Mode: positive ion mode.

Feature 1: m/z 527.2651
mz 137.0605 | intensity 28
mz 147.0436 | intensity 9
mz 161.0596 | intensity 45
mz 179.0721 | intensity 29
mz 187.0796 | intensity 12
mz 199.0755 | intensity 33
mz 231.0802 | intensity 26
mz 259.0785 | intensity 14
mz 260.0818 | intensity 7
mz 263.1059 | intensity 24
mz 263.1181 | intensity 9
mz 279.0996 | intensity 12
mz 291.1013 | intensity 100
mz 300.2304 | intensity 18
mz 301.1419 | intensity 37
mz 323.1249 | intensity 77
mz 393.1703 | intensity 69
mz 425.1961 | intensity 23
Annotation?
Fragments: 393.1703 C24H25O5+, 323.1249 C20H19O4+, 301.1419 C18H21O4+, 291.1013 C19H15O3+, 199.0755 C13H11O2+, 161.0596 C10H9O2+. Tentatively COc1cc(C2Oc3c(OC)cc(C=CCOC(=O)CC(C)C)cc3C2COC(=O)CC(C)C)ccc1O or a related isomer (C30H38O8, [M+H]+). Likely class: 2-arylbenzofuran flavonoids. Estimated probability 0.52. Eluted at 8.0 min.
Chance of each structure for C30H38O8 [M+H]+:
COc1cc(C2Oc3c(OC)cc(C=CCOC(=O)CC(C)C)cc3C2COC(=O)CC(C)C)ccc1O: 25%
not listed: 75%

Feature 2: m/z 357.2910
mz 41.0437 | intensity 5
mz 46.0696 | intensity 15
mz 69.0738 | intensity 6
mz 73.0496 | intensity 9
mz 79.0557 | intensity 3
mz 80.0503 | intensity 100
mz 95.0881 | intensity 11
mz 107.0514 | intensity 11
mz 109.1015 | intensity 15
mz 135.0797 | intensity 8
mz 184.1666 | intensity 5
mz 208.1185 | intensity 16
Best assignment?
By mass alone: 109.1015 C8H13+, 80.0503 C5H6N+. Tentative formulas, best first: C23H37N2O+ (39% of fragment height). Eluted at 8.1 min.

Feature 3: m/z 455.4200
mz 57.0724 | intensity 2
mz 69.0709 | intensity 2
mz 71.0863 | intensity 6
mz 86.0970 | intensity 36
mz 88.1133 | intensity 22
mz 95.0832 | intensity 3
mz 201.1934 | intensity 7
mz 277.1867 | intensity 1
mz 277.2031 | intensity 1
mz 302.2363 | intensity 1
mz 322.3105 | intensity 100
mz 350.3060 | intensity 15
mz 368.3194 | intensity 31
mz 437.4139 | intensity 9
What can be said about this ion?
By mass alone: 88.1133 C5H14N+, 86.0970 C5H12N+, 71.0863 C5H11+. Eluted at 8.3 min.

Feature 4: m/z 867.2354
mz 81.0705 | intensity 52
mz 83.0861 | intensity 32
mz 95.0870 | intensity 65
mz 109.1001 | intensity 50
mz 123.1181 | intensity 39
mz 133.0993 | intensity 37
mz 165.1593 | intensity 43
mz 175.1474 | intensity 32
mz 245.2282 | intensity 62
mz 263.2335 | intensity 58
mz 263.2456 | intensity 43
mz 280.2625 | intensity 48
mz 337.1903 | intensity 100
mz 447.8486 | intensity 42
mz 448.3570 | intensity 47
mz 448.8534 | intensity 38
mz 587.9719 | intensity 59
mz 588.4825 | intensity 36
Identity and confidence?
By mass alone: 123.1181 C9H15+, 83.0861 C6H11+, 81.0705 C6H9+. Eluted at 8.4 min.

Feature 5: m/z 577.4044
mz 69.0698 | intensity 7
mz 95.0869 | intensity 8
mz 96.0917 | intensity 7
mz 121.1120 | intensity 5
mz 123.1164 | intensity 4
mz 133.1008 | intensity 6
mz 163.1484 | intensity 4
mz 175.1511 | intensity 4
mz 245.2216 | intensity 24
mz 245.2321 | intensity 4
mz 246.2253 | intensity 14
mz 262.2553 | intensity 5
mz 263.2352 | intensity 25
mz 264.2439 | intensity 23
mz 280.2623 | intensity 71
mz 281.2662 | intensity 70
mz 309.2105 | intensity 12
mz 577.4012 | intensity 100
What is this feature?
By mass alone: 163.1484 C12H19+, 95.0869 C7H11+, 69.0698 C5H9+. Eluted at 8.4 min.

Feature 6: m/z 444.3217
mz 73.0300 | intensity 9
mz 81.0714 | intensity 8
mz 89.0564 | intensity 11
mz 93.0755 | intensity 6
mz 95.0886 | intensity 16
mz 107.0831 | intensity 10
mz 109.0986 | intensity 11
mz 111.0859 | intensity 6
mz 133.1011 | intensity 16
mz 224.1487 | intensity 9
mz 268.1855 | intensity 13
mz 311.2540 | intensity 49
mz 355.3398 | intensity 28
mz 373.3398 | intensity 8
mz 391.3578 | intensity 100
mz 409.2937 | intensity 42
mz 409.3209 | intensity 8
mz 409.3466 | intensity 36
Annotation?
By mass alone: 133.1011 C10H13+. Eluted at 8.4 min.

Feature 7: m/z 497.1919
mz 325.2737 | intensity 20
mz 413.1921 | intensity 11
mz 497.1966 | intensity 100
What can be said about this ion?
Composition C29H30NaO6+; not identified further. Another ion of the same compound would help confirm this. Eluted at 8.5 min.

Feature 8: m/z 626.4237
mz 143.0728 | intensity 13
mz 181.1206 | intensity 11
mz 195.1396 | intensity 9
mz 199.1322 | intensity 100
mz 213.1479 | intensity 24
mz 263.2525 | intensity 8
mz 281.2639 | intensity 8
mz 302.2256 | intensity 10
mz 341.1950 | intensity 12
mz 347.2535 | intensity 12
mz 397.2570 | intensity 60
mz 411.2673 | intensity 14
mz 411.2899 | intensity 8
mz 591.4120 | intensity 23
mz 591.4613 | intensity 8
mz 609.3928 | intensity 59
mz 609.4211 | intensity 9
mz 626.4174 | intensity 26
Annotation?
Precursor loses NH3 to 609.3928. Eluted at 8.5 min.

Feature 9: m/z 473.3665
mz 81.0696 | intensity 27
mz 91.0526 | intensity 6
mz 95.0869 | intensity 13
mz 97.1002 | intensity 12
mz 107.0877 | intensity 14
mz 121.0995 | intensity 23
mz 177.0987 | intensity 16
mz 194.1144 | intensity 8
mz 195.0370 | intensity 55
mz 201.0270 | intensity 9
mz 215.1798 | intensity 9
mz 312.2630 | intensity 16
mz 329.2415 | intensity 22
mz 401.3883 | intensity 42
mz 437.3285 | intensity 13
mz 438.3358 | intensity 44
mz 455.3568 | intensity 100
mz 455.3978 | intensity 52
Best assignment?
Precursor loses H2O to 455.3568. Best ion formula, uncertain: C30H49O4+. Another ion of the same compound would help confirm this. Eluted at 8.5 min.

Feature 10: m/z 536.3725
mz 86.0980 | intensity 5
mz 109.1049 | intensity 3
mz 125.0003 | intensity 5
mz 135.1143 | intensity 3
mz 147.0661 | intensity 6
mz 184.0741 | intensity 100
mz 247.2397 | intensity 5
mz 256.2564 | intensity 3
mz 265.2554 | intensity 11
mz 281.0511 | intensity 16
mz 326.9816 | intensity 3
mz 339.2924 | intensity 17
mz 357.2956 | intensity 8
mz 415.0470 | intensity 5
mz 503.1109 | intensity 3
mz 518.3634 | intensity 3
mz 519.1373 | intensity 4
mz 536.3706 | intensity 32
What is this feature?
Fragments: 247.2397 C18H31+, 147.0661 C6H11O4+, 125.0003 C2H6O4P+. Best ion formula, uncertain: C27H55NO7P+. Estimated probability 0.69. Eluted at 8.5 min.

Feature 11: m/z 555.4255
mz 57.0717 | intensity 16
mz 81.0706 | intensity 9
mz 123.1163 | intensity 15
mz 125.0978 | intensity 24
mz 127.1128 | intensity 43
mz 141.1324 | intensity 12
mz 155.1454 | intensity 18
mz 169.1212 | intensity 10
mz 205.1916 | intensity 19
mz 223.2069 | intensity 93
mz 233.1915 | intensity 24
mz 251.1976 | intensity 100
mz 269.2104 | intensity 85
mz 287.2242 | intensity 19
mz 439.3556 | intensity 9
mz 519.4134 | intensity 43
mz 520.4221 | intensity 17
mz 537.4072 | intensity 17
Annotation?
By mass alone: 127.1128 C8H15O+, 81.0706 C6H9+. Eluted at 8.6 min.

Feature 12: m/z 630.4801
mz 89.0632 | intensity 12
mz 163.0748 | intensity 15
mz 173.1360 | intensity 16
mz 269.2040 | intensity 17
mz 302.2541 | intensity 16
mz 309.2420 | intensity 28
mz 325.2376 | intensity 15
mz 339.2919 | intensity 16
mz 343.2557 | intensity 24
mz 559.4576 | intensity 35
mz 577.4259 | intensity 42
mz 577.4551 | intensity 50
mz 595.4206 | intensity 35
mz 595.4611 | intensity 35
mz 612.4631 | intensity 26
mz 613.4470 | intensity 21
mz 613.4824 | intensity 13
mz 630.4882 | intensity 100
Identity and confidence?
Unknown. Eluted at 8.6 min.

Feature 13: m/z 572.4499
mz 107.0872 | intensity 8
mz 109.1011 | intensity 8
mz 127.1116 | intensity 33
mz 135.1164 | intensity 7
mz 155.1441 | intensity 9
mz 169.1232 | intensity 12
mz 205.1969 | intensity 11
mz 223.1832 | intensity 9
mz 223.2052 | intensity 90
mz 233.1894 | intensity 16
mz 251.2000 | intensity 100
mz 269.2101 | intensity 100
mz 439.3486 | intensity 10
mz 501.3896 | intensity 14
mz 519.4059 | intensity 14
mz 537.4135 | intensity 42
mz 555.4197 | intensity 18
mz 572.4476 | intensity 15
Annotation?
Precursor loses NH3 to 555.4197, H2O + NH3 to 537.4135. By mass alone: 155.1441 C10H19O+, 109.1011 C8H13+. Eluted at 8.6 min.

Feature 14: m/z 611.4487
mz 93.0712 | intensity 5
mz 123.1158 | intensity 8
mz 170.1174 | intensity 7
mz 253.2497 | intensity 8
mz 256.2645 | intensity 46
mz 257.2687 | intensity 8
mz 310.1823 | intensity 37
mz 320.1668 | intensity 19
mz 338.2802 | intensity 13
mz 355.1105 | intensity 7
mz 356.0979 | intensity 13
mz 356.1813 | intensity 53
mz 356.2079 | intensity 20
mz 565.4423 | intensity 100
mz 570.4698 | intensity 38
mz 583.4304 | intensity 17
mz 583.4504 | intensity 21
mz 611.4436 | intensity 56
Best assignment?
Precursor loses CO to 583.4504, CH2O2 to 565.4423. By mass alone: 93.0712 C7H9+. Eluted at 8.7 min.

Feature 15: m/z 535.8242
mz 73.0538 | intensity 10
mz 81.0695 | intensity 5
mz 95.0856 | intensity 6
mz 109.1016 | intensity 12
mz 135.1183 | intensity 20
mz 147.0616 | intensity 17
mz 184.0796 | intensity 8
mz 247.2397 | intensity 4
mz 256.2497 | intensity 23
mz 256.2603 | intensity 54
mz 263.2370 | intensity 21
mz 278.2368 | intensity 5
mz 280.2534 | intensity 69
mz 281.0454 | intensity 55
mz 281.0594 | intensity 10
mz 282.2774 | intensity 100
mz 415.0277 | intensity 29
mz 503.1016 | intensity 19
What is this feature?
By mass alone: 109.1016 C8H13+, 95.0856 C7H11+. Eluted at 8.7 min.

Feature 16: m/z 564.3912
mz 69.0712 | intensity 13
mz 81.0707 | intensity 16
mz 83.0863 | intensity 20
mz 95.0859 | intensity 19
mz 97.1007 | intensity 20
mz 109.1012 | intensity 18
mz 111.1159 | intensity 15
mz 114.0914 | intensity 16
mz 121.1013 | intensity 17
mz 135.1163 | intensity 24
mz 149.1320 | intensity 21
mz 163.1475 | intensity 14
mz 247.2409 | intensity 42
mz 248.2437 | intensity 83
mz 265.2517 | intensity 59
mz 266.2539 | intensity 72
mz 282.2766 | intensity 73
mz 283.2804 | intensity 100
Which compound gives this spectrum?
By mass alone: 121.1013 C9H13+, 111.1159 C8H15+, 109.1012 C8H13+, 97.1007 C7H13+, 95.0859 C7H11+, 83.0863 C6H11+, 81.0707 C6H9+, 69.0712 C5H9+. Eluted at 8.8 min.

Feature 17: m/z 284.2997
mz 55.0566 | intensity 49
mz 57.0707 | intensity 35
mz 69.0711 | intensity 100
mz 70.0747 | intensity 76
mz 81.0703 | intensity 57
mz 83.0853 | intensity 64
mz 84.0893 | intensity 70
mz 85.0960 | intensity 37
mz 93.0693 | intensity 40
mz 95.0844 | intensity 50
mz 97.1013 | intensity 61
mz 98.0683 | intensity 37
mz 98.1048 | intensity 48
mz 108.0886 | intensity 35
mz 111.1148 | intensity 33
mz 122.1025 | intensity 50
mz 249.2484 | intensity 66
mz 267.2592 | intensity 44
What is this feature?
By mass alone: 83.0853 C6H11+, 81.0703 C6H9+, 69.0711 C5H9+, 57.0707 C4H9+. Eluted at 8.8 min.

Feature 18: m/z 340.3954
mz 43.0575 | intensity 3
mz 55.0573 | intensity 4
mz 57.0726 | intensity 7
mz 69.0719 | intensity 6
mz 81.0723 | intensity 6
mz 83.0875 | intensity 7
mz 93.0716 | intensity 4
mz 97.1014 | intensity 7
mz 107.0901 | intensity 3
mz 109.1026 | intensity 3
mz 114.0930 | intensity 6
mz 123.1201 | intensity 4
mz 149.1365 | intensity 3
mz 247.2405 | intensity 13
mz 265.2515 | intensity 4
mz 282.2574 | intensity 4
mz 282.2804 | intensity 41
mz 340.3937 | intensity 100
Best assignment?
By mass alone: 109.1026 C8H13+, 97.1014 C7H13+. Eluted at 8.8 min.

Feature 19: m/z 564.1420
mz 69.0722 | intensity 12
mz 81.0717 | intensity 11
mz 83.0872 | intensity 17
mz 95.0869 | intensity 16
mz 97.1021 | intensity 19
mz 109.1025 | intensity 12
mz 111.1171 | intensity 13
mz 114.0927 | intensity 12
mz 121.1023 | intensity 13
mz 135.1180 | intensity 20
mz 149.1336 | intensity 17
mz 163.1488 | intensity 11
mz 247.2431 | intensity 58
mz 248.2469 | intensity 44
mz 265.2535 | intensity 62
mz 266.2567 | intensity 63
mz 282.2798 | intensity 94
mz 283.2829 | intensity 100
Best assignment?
By mass alone: 149.1336 C11H17+, 135.1180 C10H15+, 121.1023 C9H13+, 114.0927 C6H12NO+, 111.1171 C8H15+, 109.1025 C8H13+, 97.1021 C7H13+, 95.0869 C7H11+. Eluted at 8.8 min.

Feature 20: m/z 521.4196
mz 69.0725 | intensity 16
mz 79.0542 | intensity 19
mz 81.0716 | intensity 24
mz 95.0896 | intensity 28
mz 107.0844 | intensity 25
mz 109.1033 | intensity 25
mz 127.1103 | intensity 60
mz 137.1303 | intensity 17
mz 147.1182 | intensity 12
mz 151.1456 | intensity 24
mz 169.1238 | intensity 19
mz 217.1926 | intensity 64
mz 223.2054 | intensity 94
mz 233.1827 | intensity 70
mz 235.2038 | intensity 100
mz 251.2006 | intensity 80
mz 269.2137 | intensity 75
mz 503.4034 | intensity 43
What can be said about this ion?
By mass alone: 169.1238 C10H17O2+, 79.0542 C6H7+. Eluted at 8.8 min.

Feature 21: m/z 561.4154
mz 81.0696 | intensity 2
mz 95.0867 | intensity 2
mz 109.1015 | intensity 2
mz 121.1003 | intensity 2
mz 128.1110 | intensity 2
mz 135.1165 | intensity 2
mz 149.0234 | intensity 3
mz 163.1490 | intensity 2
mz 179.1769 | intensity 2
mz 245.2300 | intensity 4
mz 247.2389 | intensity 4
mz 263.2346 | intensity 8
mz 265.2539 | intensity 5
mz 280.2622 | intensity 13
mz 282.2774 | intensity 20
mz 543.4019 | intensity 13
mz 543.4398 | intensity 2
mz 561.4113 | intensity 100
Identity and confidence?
Precursor loses H2O to 543.4019. Best ion formula, uncertain: C34H57O6+. Eluted at 8.8 min.

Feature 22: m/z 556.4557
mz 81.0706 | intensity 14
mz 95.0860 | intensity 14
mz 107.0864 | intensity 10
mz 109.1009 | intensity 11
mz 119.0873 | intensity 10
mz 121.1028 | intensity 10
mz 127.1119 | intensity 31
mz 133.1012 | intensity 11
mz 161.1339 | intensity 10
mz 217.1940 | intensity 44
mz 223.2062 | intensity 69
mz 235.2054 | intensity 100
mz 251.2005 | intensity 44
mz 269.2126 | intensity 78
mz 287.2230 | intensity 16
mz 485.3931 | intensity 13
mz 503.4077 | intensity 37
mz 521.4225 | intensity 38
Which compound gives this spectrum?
Best ion formula, uncertain: C32H62NO6+. Estimated probability 0.67. Eluted at 8.8 min.

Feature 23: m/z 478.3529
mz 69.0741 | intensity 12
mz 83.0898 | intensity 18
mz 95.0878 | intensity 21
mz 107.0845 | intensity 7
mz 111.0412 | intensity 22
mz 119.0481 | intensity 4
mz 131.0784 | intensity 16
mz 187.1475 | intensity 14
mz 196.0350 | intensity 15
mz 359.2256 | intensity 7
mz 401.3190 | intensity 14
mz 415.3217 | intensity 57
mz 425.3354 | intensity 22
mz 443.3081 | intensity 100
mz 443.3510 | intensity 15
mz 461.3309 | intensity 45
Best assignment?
Fragments: 415.3217 C27H43O3+, 187.1475 C14H19+. Best ion formula, uncertain: C28H48NO5+. Eluted at 9.0 min.

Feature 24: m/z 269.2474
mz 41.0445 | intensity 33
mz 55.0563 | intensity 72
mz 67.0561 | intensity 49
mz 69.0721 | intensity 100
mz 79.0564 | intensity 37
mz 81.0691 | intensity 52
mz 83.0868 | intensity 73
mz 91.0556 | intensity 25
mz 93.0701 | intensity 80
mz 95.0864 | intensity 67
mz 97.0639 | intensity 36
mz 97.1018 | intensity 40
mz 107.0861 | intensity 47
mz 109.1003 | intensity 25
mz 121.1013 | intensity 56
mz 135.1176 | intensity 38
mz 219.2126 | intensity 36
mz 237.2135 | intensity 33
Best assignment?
Assigned ions: 95.0864 C7H11+, 93.0701 C7H9+, 83.0868 C6H11+. Composition C17H33O2+; not identified further. Likely class: Fatty Acyls. Estimated probability 1.00. Eluted at 9.3 min.
Chance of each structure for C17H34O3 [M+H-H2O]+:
methyl 7-hydroxyhexadecanoate, CCCCCCCCCC(O)CCCCCC(=O)OC: 7%
methyl 10-hydroxyhexadecanoate, CCCCCCC(O)CCCCCCCCC(=O)OC: 7%
methyl 8-hydroxyhexadecanoate, CCCCCCCCC(O)CCCCCCC(=O)OC: 6%
methyl 6-hydroxyhexadecanoate, CCCCCCCCCCC(O)CCCCC(=O)OC: 5%
methyl 9-hydroxyhexadecanoate, CCCCCCCC(O)CCCCCCCC(=O)OC: 3%
not listed: 72%

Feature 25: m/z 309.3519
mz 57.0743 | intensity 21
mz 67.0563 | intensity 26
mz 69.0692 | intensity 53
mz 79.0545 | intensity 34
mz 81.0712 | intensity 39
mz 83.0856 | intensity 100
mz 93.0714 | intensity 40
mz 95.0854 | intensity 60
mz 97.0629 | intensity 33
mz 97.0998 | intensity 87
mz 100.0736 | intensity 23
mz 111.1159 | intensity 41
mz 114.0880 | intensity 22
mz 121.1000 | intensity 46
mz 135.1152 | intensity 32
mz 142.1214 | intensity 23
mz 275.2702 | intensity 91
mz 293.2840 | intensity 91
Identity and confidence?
By mass alone: 111.1159 C8H15+, 97.0998 C7H13+, 95.0854 C7H11+, 83.0856 C6H11+, 81.0712 C6H9+, 79.0545 C6H7+, 69.0692 C5H9+. Eluted at 9.4 min.

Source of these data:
Source given for the study: unidentified soil organisms
MS platform: TripleTOF 5600
Sample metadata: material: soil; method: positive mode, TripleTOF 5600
Study: Nitrogen deposition soil samples
Tags: untargeted soil metabolomics
